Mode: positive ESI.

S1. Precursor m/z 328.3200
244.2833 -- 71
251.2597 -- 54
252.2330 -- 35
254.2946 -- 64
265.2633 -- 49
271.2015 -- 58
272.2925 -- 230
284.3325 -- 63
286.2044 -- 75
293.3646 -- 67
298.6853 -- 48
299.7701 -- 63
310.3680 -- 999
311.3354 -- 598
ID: Tentative composition C20H42NO2+. Much of the strong signal is not assigned to this ion. Observed at 1169 s.

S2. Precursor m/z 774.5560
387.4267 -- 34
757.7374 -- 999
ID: Ion formula C38H80NO14+; adduct and structure open. A better scan would help confirm this. Much of the strong signal is not assigned to this ion. Observed at 1175 s.

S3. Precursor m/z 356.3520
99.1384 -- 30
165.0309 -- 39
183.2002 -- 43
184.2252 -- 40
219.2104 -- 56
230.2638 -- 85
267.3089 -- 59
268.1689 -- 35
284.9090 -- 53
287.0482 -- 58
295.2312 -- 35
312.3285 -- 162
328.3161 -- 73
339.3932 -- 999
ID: Ion formula C22H46NO2+; adduct and structure open. Much of the strong signal is not assigned to this ion. Observed at 1177 s.

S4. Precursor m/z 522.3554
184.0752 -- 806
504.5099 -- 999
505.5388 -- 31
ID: Tentative composition C26H53NO7P+. Much of the strong signal is not assigned to this ion. Observed at 1184 s.

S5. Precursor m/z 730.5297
133.0860 -- 107 = C6H13O3+
177.1120 -- 23
184.0733 -- 27
255.2317 -- 999 = C16H31O2+
ID: Likely CCCCCCCCCCCCCC(=O)OCCOCCOCCOCCOCCOCCOCCOCCOCCOCCOCCO or a close isomer (C36H72O13, [M+NH4]+). Observed at 1187 s.
Chance of each structure for C36H72O13 [M+NH4]+: CCCCCCCCCCCCCC(=O)OCCOCCOCCOCCOCCOCCOCCOCCOCCOCCOCCO: 0.76; none of these: 0.24

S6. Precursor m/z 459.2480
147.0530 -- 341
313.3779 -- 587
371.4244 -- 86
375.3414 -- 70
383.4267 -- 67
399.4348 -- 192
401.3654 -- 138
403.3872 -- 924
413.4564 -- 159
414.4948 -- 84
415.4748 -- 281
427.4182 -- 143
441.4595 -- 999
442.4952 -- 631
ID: Tentative composition C21H41NaO7P+. A better scan would help confirm this. Observed at 1189 s.

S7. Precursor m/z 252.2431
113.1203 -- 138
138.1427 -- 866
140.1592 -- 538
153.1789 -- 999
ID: Ion formula C15H30N3+; adduct and structure open. A better scan would help confirm this. Much of the strong signal is not assigned to this ion. Observed at 1193 s.

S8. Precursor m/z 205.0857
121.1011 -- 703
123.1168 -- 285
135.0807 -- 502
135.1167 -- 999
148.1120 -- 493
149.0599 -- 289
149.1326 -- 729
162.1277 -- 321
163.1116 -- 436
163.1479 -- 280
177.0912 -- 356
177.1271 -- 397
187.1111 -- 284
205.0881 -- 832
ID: Ion formula C12H13O3+; adduct and structure open. Observed at 1198 s.

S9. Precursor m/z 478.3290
95.0857 -- 17 = C7H11+
109.1013 -- 14 = C8H13+
123.1170 -- 8
125.0000 -- 121 = C2H6O4P+
163.0156 -- 196 = C5H8O4P+
181.0260 -- 67 = C5H10O5P+
184.0734 -- 53 = C5H15NO4P+
239.2370 -- 15 = C16H31O+
283.2634 -- 23 = C18H35O2+
337.2739 -- 7
419.2562 -- 293 = C21H40O6P+ (loss of C3H9N)
478.3291 -- 999 = precursor
ID: Probably LPC O-16:2, C24H48NO6P, as [M+H]+. Observed at 1202 s.

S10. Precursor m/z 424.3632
97.1013 -- 52 = C7H13+
111.1168 -- 53 = C8H15+
133.0860 -- 999
151.0966 -- 90 = C6H15O4+
177.1121 -- 202
195.1229 -- 67 = C8H19O5+
239.1488 -- 369 = C10H23O6+
252.2684 -- 576
257.2468 -- 53
270.2790 -- 205
326.2671 -- 51 = C19H36NO3+ (loss of C3H14O3)
350.2456 -- 50
406.2711 -- 92
407.3367 -- 134 = C22H47O6+ (loss of NH3)
ID: Likely Laureth-5, CCCCCCCCCCCCOCCOCCOCCOCCOCCO or a close isomer (C22H46O6, [M+NH4]+). Observed at 1203 s.
Chance of each structure for C22H46O6 [M+NH4]+: Laureth-5, CCCCCCCCCCCCOCCOCCOCCOCCOCCO: 0.76; none of these: 0.24

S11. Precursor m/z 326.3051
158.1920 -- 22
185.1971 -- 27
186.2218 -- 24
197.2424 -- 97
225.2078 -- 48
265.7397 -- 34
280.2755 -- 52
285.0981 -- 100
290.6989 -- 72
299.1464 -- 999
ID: Ion formula C20H40NO2+; adduct and structure open. Much of the strong signal is not assigned to this ion. Observed at 1205 s.

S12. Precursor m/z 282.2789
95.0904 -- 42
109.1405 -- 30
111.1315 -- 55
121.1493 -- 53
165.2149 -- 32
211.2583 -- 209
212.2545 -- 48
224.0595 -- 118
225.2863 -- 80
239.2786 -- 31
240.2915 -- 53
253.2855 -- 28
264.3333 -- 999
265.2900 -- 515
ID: Tentative composition C18H36NO+. Much of the strong signal is not assigned to this ion. Observed at 1206 s.

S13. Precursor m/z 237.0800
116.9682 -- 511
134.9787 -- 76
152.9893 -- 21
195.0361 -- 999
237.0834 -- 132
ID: Likely calcium adduct ion: CaC8H21O3S+. Observed at 1211 s.

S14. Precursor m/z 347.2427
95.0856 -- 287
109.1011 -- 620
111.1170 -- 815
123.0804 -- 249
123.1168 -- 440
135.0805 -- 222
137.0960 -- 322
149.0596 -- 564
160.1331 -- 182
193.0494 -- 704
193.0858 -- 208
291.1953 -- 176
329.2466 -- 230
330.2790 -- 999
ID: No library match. Formula: undetermined. Fragments with one fitting formula: 123.1168 C9H15+, 111.1170 C8H15+, 109.1011 C8H13+, 95.0856 C7H11+. Observed at 1211 s.

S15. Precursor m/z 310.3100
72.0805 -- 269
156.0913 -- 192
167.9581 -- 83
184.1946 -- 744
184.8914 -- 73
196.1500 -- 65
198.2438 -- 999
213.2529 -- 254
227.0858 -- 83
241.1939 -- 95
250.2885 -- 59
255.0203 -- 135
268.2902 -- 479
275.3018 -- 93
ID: Tentative composition C20H40NO+. Much of the strong signal is not assigned to this ion. Observed at 1214 s.

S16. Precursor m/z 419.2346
123.0806 -- 83 = C8H11O+
251.0468 -- 343 = C12H12O4P+
307.1095 -- 999 = C16H20O4P+
363.1721 -- 931 = C20H28O4P+ (loss of C4H8)
ID: Tentatively CC(C)(C)c1ccc(OP(=O)(O)Oc2ccccc2C(C)(C)C)c(C(C)(C)C)c1 or a related isomer (C24H35O4P, [M+H]+). Class: Organic phosphoric acids and derivatives. Observed at 1217 s.
Chance of each structure for C24H35O4P [M+H]+: CC(C)(C)c1ccc(OP(=O)(O)Oc2ccccc2C(C)(C)C)c(C(C)(C)C)c1: 0.11; CC(C)(C)c1ccc(OP(=O)(O)Oc2ccc(C(C)(C)C)cc2C(C)(C)C)cc1 (in silico): 0.05; none of these: 0.84

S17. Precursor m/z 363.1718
251.0471 -- 999 = C12H12O4P+
307.1095 -- 829 = C16H20O4P+ (loss of C4H8)
363.1723 -- 203 = precursor
ID: Tentative composition C20H28O4P+. Observed at 1218 s.
Chance of each structure for C20H27O4P [M+H]+: bis(4-tert-butylphenyl) hydrogen phosphate, CC(C)(C)c1ccc(OP(=O)(O)Oc2ccc(C(C)(C)C)cc2)cc1: 0.23; bis(2-tert-butylphenyl) hydrogen phosphate, CC(C)(C)c1ccccc1OP(=O)(O)Oc1ccccc1C(C)(C)C: 0.08; none of these: 0.69

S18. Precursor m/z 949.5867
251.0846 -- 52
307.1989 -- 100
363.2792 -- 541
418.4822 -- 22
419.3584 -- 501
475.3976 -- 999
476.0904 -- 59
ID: Tentative composition C56H87O8P2+. A better scan would help confirm this. Observed at 1221 s.

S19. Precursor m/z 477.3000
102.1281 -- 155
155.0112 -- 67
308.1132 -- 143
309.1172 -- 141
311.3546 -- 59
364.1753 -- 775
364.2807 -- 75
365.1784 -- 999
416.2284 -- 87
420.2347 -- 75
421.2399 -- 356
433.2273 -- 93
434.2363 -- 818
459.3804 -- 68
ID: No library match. Formula: undetermined. Losses from the precursor: C4H8 to 421.2399. Fragments with one fitting formula: 102.1281 C6H16N+. Observed at 1222 s.

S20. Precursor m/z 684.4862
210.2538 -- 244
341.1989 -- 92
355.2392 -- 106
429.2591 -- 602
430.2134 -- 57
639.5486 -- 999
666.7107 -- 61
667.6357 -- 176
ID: Reads as siloxane background ion. A better scan would help confirm this. Observed at 1222 s.

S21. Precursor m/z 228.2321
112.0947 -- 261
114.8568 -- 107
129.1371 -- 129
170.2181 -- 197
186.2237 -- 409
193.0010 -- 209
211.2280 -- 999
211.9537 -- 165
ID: Tentative composition C14H30NO+. Much of the strong signal is not assigned to this ion. Observed at 1226 s.

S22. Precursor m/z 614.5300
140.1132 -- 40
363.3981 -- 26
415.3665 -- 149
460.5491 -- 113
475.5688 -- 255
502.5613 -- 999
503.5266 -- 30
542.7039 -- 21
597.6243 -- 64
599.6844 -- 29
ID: Reads as inorganic or metal-containing ion. Observed at 1227 s.

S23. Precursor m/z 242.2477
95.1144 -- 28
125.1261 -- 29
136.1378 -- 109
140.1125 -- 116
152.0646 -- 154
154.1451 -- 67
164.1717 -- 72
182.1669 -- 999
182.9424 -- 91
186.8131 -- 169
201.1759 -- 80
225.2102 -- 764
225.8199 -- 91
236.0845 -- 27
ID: Tentative composition C15H32NO+. Observed at 1236 s.

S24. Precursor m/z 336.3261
95.0857 -- 229 = C7H11+
97.1013 -- 152 = C7H13+
109.1013 -- 224 = C8H13+
111.1170 -- 91 = C8H15+
114.0914 -- 111 = C6H12NO+
121.1012 -- 103 = C9H13+
123.1169 -- 151 = C9H15+
128.1071 -- 95 = C7H14NO+
135.1169 -- 105 = C10H15+
137.1324 -- 95 = C10H17+
149.1324 -- 87 = C11H17+
301.2889 -- 592 = C22H37+ (loss of H2O + NH3)
319.2997 -- 999 = C22H39O+ (loss of NH3)
336.3258 -- 994 = precursor
ID: Ion formula C22H42NO+; adduct and structure open. Observed at 1237 s.

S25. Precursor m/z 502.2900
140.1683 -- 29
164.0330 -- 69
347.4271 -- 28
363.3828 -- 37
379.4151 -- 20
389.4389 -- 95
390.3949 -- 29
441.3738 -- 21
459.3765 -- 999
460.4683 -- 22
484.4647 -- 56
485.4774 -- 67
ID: Ion formula C23H46NNaO7P+; adduct and structure open. A better scan would help confirm this. Much of the strong signal is not assigned to this ion. Observed at 1240 s.

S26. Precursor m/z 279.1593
123.1167 -- 24
137.1323 -- 21
149.0233 -- 999 = C8H5O3+
261.2202 -- 39
ID: Tentatively Dibutyl phthalate, CCCCOC(=O)c1ccccc1C(=O)OCCCC or a related isomer (C16H22O4, [M+H]+). Observed at 1245 s.
Chance of each structure for C16H22O4 [M+H]+: Dibutyl phthalate, CCCCOC(=O)c1ccccc1C(=O)OCCCC: 0.51; Diisobutyl phthalate, CC(C)COC(=O)c1ccccc1C(=O)OCC(C)C: 0.07; MEHP, CCCCC(CC)COC(=O)c1ccccc1C(=O)O: 0.05; none of these: 0.37

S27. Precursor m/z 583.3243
95.0859 -- 102 = C7H11+
97.1013 -- 51 = C7H13+
98.9842 -- 126 = H4O4P+
109.0282 -- 50 = C6H5O2+
123.1162 -- 69 = C9H15+
133.0857 -- 51 = C6H13O3+
155.0104 -- 999 = C3H8O5P+
267.2680 -- 75 = C18H35O+
313.1208 -- 55
317.0642 -- 97
341.3050 -- 573 = C21H41O3+
421.2093 -- 111
437.1985 -- 47
498.2585 -- 100
ID: Probably LPI 18:0, C27H53O12P, as [M+H-H2O]+. Observed at 1245 s.

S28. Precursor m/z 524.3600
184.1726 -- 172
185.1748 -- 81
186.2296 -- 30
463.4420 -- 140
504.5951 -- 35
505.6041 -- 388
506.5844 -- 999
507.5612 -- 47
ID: Tentative composition C26H53NO7P+. The selected precursor is its M+2 isotope peak. Observed at 1248 s.

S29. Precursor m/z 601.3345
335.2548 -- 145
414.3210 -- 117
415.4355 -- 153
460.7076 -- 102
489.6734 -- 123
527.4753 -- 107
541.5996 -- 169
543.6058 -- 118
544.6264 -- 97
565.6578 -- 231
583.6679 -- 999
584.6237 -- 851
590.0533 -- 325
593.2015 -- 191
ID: Ion formula C27H54O12P+; adduct and structure open. Another ion of the same compound would help confirm this. Much of the strong signal is not assigned to this ion. Observed at 1249 s.

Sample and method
Organism: Homo sapiens
Acquired on: LTQ Orbitrap Velos
Sample metadata: material: primary human airway epithelial cells; treatment: icMERS-CoV infection; time: 36 h; method: lipidomics LC-MS/MS positive mode, HSS T3 column, LTQ Orbitrap Velos
Project: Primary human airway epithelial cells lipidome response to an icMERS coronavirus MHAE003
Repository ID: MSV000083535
